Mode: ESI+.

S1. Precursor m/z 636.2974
407.193; 12% C19H27N4O6+
349.188; 16% C17H25N4O4+
331.161; 17%
293.114; 7%
265.119; 5%
261.128; 6%
260.125; 100%
242.114; 9% C10H16N3O4+
215.140; 29% C10H19N2O3+
212.103; 14% C9H14N3O3+
183.149; 5% C10H19N2O+
173.093; 6% C7H13N2O3+
171.077; 21% C7H11N2O3+
155.082; 5% C7H11N2O2+
136.076; 5% C8H10NO+
129.103; 7%
120.081; 12%
118.086; 5% C5H12NO2+
Annotation: Likely formula C28H41N7O10 ([M+H]+, ion C28H42N7O10+). Estimated probability 0.89. tR 125 s.

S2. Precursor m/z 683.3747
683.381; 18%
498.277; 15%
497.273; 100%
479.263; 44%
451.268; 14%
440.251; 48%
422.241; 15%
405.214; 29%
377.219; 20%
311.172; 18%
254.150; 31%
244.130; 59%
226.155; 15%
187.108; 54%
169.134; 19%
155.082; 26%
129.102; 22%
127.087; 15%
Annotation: By mass alone: 169.134 C9H17N2O+, 155.082 C7H11N2O2+, 127.087 C6H11N2O+. No confident formula. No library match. tR 129 s.

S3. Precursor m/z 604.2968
604.298; 13% C29H42N5O9+ (precursor)
415.220; 10% C18H31N4O7+
408.177; 15% C19H26N3O7+
387.225; 17% C17H31N4O6+
360.193; 12% C19H26N3O4+
316.151; 11% C13H22N3O6+
302.135; 21% C12H20N3O6+
284.125; 11% C12H18N3O5+
245.114; 100% C10H17N2O5+
245.078; 11% C9H13N2O6+
229.119; 9% C10H17N2O4+
211.145; 11% C11H19N2O2+
201.124; 13% C9H17N2O3+
197.129; 36% C10H17N2O2+
183.150; 12% C10H19N2O+
169.134; 19% C9H17N2O+
136.076; 30% C8H10NO+
129.102; 16%
Annotation: Likely formula C29H41N5O9 ([M+H]+, ion C29H42N5O9+). Estimated probability 0.88. tR 131 s.

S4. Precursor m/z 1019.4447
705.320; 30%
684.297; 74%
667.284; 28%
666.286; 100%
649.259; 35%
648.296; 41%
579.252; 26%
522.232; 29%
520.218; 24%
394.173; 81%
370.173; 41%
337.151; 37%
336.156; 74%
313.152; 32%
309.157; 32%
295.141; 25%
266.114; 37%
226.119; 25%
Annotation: No confident formula. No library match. tR 132 s.

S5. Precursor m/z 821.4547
821.453; 100% C37H61N10O11+ (precursor)
715.380; 9% C34H51N8O9+
639.384; 23%
622.357; 9%
462.237; 8%
429.246; 13%
412.221; 8%
365.219; 7%
325.188; 77%
316.207; 10%
315.203; 96%
297.193; 7% C14H25N4O3+
280.166; 18% C14H22N3O3+
280.130; 17%
226.156; 87% C11H20N3O2+
218.150; 17% C9H20N3O3+
195.077; 7% C9H11N2O3+
129.103; 49%
Annotation: Likely formula C37H60N10O11 ([M+H]+, ion C37H61N10O11+). Estimated probability 0.83. tR 135 s.

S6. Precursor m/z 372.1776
243.135; 14% C11H19N2O4+
241.082; 24% C10H13N2O5+
227.140; 6% C11H19N2O3+
223.072; 3%
213.087; 23% C9H13N2O4+
211.181; 3%
197.129; 6% C10H17N2O2+
195.077; 27% C9H11N2O3+
187.108; 4% C8H15N2O3+
167.082; 8% C8H11N2O2+
155.082; 5% C7H11N2O2+
133.106; 4%
132.102; 100% C6H14NO2+
130.050; 5% C5H8NO3+
129.102; 6%
129.066; 6% C5H9N2O2+
127.087; 3%
102.055; 3%
Annotation: Likely formula C16H25N3O7 ([M+H]+, ion C16H26N3O7+). Estimated probability 0.73. tR 135 s.
Candidates, with the chance of each: Glu-Glu-Ile, CCC(C)C(NC(=O)C(CCC(=O)O)NC(=O)C(N)CCC(=O)O)C(=O)O as [M+H-H2O]+: 0.05 | Glu-Glu-Leu, CC(C)CC(NC(=O)C(CCC(=O)O)NC(=O)C(N)CCC(=O)O)C(=O)O as [M+H-H2O]+: 0.04 | CCC(C)C(NC(=O)C(CCC(=O)O)NC(=O)C1CCC(=O)N1)C(=O)O as [M+H]+ (in silico): 0.04 | not listed: 0.87

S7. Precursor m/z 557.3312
557.332; 9% C25H45N6O8+ (precursor)
369.251; 20% C18H33N4O4+
341.256; 41% C17H33N4O3+
298.213; 30% C15H28N3O3+
270.182; 18% C13H24N3O3+
256.166; 100% C12H22N3O3+
245.114; 66%
229.156; 10% C11H21N2O3+
215.140; 11% C10H19N2O3+
199.145; 69% C10H19N2O2+
189.087; 73% C7H13N2O4+
185.165; 12% C10H21N2O+
171.150; 35% C9H19N2O+
171.113; 11% C8H15N2O2+
143.118; 13% C7H15N2O+
136.076; 16% C8H10NO+
129.103; 28%
110.071; 10% C5H8N3+
Annotation: Likely formula C25H44N6O8 ([M+H]+, ion C25H45N6O8+). Estimated probability 0.80. tR 137 s.

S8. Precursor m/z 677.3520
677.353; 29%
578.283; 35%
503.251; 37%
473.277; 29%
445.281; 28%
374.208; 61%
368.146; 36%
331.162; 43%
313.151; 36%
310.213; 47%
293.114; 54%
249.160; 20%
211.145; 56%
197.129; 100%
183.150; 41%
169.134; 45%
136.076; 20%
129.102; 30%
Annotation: By mass alone: 169.134 C9H17N2O+, 136.076 C8H10NO+. Commonly read as 136.076 (tyrosine immonium), though other structures fit. No confident formula. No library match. tR 144 s.

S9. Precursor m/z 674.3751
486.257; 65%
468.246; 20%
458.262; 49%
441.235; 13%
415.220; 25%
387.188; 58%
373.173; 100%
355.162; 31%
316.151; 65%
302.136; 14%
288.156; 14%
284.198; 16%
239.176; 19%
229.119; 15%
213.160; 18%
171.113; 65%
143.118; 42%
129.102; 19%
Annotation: By mass alone: 171.113 C8H15N2O2+, 143.118 C7H15N2O+. No confident formula. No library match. tR 145 s.

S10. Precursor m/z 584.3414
410.240; 8% C19H32N5O5+
358.197; 4% C16H28N3O6+
353.219; 5% C17H29N4O4+
330.186; 9%
329.183; 100% C14H25N4O5+
325.224; 5% C16H29N4O3+
254.150; 30% C12H20N3O3+
244.130; 7% C10H18N3O4+
226.156; 6% C11H20N3O2+
211.145; 5% C11H19N2O2+
175.108; 8% C7H15N2O3+
171.077; 5% C7H11N2O3+
155.082; 30% C7H11N2O2+
136.076; 4% C8H10NO+
129.102; 18%
127.087; 4% C6H11N2O+
120.081; 4%
110.072; 5% C5H8N3+
Annotation: Likely formula C26H45N7O8 ([M+H]+, ion C26H46N7O8+). Class: Polypeptides. Estimated probability 0.86. tR 148 s.
Candidates for C26H45N7O8 [M+H]+, with the chance of each: CC(C)C(NC(=O)CNC(=O)C1CCCN1C(=O)C(NC(=O)C(NC(=O)CN)C(C)C)C(C)C)C(=O)NCC(=O)O (in silico): 0.15 | not listed: 0.85

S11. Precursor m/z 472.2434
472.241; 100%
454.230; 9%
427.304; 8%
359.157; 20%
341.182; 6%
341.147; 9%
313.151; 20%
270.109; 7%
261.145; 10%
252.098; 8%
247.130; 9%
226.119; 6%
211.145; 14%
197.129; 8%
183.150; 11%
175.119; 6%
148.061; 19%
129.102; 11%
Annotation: By mass alone: 148.061 C5H10NO4+. No confident formula. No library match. tR 149 s.

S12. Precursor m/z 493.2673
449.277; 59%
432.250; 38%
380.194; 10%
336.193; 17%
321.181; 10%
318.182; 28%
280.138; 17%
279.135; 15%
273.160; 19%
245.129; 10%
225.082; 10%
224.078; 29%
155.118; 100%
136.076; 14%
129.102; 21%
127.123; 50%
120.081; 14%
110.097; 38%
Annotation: Neutral losses: CO2 to 449.277. By mass alone: 155.118 C8H15N2O+, 136.076 C8H10NO+, 127.123 C7H15N2+, 110.097 C7H12N+. No confident formula. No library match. tR 150 s.

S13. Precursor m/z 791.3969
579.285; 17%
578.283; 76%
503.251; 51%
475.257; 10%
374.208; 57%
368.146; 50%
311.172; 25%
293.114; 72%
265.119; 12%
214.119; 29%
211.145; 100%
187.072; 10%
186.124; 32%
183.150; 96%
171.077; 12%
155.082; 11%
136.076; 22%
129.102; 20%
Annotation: By mass alone: 171.077 C7H11N2O3+, 155.082 C7H11N2O2+, 136.076 C8H10NO+. Commonly read as 136.076 (tyrosine immonium), though other structures fit. No confident formula. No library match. tR 154 s.

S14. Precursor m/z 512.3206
512.320; 100% C23H42N7O6+ (precursor)
494.309; 1% C23H40N7O5+ (H2O lost)
338.208; 1% C17H28N3O4+
313.122; 3%
287.137; 1%
271.177; 9% C12H23N4O3+
249.124; 2% C13H17N2O3+
214.127; 2%
213.124; 3% C10H17N2O3+
197.129; 1% C10H17N2O2+
175.119; 20% C6H15N4O2+
158.093; 6% C6H12N3O2+
156.114; 3% C7H14N3O+
129.102; 1%
120.081; 1%
116.071; 2% C5H10NO2+
115.087; 2% C5H11N2O+
112.087; 1% C5H10N3+
Annotation: Likely formula C23H41N7O6 ([M+H]+, ion C23H42N7O6+). Estimated probability 0.78. tR 156 s.

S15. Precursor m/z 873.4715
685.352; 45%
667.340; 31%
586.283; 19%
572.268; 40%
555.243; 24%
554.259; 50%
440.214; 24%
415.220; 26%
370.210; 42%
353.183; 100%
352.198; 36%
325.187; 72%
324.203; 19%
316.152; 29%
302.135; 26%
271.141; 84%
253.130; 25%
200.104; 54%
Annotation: No confident formula. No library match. tR 158 s.

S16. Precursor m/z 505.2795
462.291; 20%
461.288; 100% C23H37N6O4+ (CO2 lost)
444.262; 8% C23H34N5O4+ (CH3NO2 lost)
400.236; 8% C21H30N5O3+
391.199; 9% C19H27N4O5+
287.176; 11% C17H23N2O2+
259.181; 25% C16H23N2O+
245.129; 35% C14H17N2O2+
233.165; 7% C14H21N2O+
217.134; 25% C13H17N2O+
211.145; 9% C11H19N2O2+
183.150; 10% C10H19N2O+
175.119; 45% C6H15N4O2+
158.093; 9% C6H12N3O2+
147.077; 9% C5H11N2O3+
146.097; 9% C10H12N+
129.102; 10%
120.081; 13%
Annotation: Ion formula probably C24H37N6O6+. Estimated probability 0.76. tR 163 s.

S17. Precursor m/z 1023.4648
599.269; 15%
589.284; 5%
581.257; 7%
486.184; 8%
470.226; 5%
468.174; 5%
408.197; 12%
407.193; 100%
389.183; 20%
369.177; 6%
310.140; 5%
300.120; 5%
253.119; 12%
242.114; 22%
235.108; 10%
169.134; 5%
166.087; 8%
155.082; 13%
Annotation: By mass alone: 169.134 C9H17N2O+, 166.087 C9H12NO2+, 155.082 C7H11N2O2+. No confident formula. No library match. tR 166 s.

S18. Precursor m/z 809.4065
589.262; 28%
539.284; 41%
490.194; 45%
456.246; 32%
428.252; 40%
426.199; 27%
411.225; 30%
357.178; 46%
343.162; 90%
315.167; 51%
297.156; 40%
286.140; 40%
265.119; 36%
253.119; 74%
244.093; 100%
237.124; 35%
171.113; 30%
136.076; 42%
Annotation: By mass alone: 171.113 C8H15N2O2+, 136.076 C8H10NO+. Commonly read as 136.076 (tyrosine immonium), though other structures fit. No confident formula. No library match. tR 169 s.

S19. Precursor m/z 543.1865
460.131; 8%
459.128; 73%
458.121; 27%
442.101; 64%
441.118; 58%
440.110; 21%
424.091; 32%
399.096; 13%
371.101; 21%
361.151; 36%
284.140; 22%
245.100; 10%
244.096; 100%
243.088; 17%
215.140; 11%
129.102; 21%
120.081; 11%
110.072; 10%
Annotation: By mass alone: 110.072 C5H8N3+. No confident formula. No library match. tR 183 s.

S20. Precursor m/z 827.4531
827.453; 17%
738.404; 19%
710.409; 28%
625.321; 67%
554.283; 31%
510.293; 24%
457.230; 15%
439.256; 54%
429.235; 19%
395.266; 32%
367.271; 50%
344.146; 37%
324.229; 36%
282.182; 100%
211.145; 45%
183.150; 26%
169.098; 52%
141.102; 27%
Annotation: By mass alone: 169.098 C8H13N2O2+, 141.102 C7H13N2O+. No confident formula. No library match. tR 205 s.

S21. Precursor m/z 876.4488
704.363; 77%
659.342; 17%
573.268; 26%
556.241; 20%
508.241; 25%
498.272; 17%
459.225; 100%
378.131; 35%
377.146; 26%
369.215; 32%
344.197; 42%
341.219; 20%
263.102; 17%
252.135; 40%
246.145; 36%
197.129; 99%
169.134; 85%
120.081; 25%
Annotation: By mass alone: 169.134 C9H17N2O+. No confident formula. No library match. tR 205 s.

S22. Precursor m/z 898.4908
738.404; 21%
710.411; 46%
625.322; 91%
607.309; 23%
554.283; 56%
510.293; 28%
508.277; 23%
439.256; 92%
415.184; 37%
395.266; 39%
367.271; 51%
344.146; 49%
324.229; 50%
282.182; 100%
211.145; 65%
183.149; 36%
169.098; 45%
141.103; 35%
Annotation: By mass alone: 169.098 C8H13N2O2+, 141.103 C7H13N2O+. No confident formula. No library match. tR 206 s.

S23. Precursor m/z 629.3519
480.246; 6% C22H34N5O7+
408.261; 9%
385.172; 27% C16H25N4O7+
368.165; 11%
367.162; 100% C16H23N4O6+
357.178; 18% C15H25N4O6+
341.183; 12% C15H25N4O5+
339.167; 4%
323.172; 42% C15H23N4O4+
313.188; 13% C14H25N4O4+
298.140; 25% C13H20N3O5+
295.177; 7% C14H23N4O3+
254.150; 9% C12H20N3O3+
245.186; 7% C12H25N2O3+
241.119; 12% C11H17N2O4+
210.088; 5% C9H12N3O3+
197.129; 12% C10H17N2O2+
173.129; 6% C8H17N2O2+
Annotation: Ion formula probably C28H49N6O10+. Estimated probability 0.65. tR 213 s.

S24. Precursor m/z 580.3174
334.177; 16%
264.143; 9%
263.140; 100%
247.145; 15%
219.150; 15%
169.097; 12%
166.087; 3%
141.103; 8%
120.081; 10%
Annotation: By mass alone: 169.097 C8H13N2O2+, 141.103 C7H13N2O+. No confident formula. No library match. tR 215 s.

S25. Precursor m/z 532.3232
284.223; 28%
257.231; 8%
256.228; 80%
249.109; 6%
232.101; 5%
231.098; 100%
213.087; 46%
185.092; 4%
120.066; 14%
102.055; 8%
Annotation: By mass alone: 102.055 C4H8NO2+. No confident formula. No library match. tR 317 s.

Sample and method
Species: Pseudomonas sp. GM102
Mass spectrometer: Q Exactive
Sample metadata: strain: Pseudomonas sp. GM102; method: C18 reverse phase, positive mode, Q Exactive; extract: methanol-water (1:1); medium: R2A; material: culture supernatant
Study: Populus trees 153 microbial isolates
Repository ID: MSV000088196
